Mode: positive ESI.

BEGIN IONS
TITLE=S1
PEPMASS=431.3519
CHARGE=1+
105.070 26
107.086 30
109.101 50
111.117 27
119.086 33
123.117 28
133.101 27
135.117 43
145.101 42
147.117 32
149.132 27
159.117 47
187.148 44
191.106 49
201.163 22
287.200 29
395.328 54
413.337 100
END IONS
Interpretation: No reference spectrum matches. No formula scored well. Small ions: 159.117 C12H15+, 149.132 C11H17+, 147.117 C11H15+, 145.101 C11H13+, 135.117 C10H15+, 133.101 C10H13+, 123.117 C9H15+, 119.086 C9H11+, 111.117 C8H15+, 109.101 C8H13+, 107.086 C8H11+, 105.070 C8H9+. It comes off at 6.7 min.

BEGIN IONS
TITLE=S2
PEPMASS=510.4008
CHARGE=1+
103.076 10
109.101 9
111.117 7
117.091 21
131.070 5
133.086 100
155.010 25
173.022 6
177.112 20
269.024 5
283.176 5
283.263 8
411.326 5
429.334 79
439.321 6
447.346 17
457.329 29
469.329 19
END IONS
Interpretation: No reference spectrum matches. No formula scored well. Small ions: 117.091 C6H13O2+, 111.117 C8H15+, 109.101 C8H13+, 103.076 C5H11O2+. It comes off at 6.7 min.

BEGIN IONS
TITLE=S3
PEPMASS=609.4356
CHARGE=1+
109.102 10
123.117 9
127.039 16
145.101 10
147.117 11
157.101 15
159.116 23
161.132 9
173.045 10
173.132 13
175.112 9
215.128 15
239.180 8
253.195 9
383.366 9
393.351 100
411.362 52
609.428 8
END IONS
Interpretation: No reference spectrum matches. No formula scored well. Small ions: 173.132 C13H17+, 161.132 C12H17+, 159.116 C12H15+, 157.101 C12H13+, 147.117 C11H15+, 145.101 C11H13+, 127.039 C6H7O3+, 123.117 C9H15+, 109.102 C8H13+. It comes off at 6.7 min.

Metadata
Organisms in the study include: Homo sapiens, Felis catus
Instrument: qExactive
Method: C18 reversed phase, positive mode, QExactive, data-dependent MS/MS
Extract: 70% methanol swab extract
Study: Fermentation Festival Samples GNPS
Repository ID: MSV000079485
